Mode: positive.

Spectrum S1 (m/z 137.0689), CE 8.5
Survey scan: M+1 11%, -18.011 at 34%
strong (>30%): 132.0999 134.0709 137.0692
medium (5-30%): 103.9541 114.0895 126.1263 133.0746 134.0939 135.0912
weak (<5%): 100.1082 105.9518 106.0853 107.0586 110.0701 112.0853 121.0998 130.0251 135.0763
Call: Unknown. Retention time: 164 s.

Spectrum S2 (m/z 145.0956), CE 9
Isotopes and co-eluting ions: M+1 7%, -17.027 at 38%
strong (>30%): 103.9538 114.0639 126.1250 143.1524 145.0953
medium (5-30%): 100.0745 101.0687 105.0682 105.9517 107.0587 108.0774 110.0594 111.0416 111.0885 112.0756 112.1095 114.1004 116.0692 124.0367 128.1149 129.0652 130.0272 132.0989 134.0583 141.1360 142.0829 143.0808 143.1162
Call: Losses from the precursor: H2O + NH3 to 110.0594. Fragments with one fitting formula: 116.0692 C5H10NO2+, 112.0756 C6H10NO+. Retention time: 235 s.

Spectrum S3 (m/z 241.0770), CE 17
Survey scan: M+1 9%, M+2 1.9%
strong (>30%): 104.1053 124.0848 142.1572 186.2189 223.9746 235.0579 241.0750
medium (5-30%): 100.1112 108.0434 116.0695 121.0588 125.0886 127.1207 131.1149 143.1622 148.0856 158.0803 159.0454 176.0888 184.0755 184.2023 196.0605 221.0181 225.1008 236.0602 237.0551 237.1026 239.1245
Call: Fragments with one fitting formula: 158.0803 C7H12NO3+, 116.0695 C5H10NO2+. Retention time: 150 s.

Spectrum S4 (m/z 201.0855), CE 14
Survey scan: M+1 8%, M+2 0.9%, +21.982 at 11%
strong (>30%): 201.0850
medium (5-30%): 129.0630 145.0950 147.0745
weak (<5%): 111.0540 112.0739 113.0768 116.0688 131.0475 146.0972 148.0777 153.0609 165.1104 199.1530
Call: Fragments with one fitting formula: 147.0745 C5H11N2O3+, 145.0950 C6H13N2O2+, 111.0540 C5H7N2O+. Retention time: 198 s.

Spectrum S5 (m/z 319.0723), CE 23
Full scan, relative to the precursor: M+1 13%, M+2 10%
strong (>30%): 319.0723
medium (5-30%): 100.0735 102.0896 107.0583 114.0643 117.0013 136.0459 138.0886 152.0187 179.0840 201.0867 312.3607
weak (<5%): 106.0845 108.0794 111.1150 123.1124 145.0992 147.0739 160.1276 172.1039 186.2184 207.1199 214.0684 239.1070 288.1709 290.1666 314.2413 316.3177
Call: Losses from the precursor: HPO3 to 239.1070. Fragments with one fitting formula: 145.0992 C11H13+, 114.0643 C4H8N3O+, 111.1150 C8H15+, 108.0794 C7H10N+, 106.0845 C4H12NO2+. Retention time: 183 s.

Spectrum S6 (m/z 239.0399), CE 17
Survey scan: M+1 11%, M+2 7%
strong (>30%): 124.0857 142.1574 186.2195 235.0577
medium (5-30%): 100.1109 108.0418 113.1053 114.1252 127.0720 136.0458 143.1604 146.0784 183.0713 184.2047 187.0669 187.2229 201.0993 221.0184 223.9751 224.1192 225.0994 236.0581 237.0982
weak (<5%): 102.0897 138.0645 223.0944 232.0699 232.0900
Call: Unknown. Retention time: 214 s.

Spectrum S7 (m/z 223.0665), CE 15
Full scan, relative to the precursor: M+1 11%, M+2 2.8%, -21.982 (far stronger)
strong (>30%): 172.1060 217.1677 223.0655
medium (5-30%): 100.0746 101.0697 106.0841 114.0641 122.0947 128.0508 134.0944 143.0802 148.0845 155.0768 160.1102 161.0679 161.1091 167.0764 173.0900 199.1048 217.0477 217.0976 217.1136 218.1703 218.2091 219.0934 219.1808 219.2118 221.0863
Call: Fragments with one fitting formula: 143.0802 C6H11N2O2+, 101.0697 C4H9N2O+. Retention time: 235 s.

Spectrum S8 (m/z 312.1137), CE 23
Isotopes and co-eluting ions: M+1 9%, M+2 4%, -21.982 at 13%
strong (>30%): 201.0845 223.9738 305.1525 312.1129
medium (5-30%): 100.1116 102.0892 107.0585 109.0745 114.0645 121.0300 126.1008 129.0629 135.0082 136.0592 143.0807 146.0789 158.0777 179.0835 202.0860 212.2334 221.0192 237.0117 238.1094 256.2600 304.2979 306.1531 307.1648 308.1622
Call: Fragments with one fitting formula: 126.1008 C6H12N3+, 114.0645 C4H8N3O+, 109.0745 C6H9N2+, 100.1116 C6H14N+. Retention time: 228 s.

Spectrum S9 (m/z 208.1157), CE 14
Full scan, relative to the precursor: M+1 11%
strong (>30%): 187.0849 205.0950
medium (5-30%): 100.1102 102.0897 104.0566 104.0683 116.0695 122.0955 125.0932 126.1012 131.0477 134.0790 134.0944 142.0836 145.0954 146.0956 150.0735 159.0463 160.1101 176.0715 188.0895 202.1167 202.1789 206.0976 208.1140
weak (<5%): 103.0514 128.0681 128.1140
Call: Fragments with one fitting formula: 146.0956 C10H12N+, 145.0954 C6H13N2O2+, 126.1012 C6H12N3+, 122.0955 C8H12N+, 116.0695 C5H10NO2+. Retention time: 182 s.

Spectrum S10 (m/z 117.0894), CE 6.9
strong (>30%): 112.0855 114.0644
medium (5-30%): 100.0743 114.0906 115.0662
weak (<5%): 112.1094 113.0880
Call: No annotation. Retention time: 248 s.

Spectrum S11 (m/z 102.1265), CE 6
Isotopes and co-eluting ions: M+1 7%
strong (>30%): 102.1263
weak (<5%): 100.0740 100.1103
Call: Ion formula probably C6H16N+. Retention time: 256 s.

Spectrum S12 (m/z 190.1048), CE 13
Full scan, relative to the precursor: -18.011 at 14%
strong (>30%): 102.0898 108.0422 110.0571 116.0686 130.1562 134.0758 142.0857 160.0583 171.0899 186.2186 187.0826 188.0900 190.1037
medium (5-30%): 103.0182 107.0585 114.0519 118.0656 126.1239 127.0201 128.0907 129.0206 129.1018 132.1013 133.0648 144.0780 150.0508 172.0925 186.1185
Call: Fragments with one fitting formula: 107.0585 C6H7N2+. Retention time: 154 s.

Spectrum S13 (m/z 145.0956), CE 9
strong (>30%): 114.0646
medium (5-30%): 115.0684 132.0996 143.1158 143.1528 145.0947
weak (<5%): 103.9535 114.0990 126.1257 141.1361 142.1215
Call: Fragments with one fitting formula: 114.0646 C4H8N3O+. Retention time: 197 s.

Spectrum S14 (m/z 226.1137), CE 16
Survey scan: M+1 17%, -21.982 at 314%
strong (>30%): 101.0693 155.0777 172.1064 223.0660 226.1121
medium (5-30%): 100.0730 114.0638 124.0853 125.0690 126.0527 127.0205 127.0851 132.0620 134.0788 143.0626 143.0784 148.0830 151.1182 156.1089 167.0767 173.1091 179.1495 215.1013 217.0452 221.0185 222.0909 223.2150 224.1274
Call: Fragments with one fitting formula: 172.1064 C7H14N3O2+, 101.0693 C4H9N2O+. Retention time: 234 s.

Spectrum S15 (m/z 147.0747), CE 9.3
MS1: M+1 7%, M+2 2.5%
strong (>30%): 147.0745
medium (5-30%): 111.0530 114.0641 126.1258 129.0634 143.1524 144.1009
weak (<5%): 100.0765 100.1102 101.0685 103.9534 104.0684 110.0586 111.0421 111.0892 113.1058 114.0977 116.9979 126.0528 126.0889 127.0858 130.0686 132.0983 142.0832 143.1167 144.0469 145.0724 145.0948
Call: Losses from the precursor: H2O to 129.0634, 2 H2O to 111.0530. Retention time: 257 s.

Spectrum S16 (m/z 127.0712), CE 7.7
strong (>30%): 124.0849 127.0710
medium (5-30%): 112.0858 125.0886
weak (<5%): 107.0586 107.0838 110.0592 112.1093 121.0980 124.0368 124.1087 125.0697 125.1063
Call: Not annotated. Retention time: 201 s.

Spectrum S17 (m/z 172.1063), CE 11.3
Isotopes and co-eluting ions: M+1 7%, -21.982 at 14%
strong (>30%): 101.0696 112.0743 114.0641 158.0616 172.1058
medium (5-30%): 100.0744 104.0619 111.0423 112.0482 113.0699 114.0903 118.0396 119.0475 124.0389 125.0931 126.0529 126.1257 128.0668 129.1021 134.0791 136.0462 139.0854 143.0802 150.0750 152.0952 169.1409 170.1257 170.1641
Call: Fragments with one fitting formula: 143.0802 C6H11N2O2+, 129.1021 C6H13N2O+, 113.0699 C5H9N2O+, 101.0696 C4H9N2O+. Retention time: 251 s.

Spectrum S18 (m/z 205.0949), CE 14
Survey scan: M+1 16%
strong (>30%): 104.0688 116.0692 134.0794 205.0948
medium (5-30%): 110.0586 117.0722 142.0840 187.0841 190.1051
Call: Ion formula C11H13N2O2+; adduct and structure open. A better scan would help confirm this. Retention time: 150 s.

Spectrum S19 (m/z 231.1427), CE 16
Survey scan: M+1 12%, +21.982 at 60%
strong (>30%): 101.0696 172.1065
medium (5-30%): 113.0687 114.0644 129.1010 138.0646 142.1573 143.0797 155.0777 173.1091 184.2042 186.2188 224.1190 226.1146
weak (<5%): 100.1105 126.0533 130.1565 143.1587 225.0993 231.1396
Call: Ranked ion formulas (unconfirmed): C9H19N4O3+ (score 0.26, explains 55%). Fragments with one fitting formula: 143.0797 C6H11N2O2+, 114.0644 C4H8N3O+, 101.0696 C4H9N2O+. Retention time: 242 s.

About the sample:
Species: Homo sapiens
Acquired on: Agilent 6550 QTOF
Material: follicular fluid
Method: HILIC positive mode
Run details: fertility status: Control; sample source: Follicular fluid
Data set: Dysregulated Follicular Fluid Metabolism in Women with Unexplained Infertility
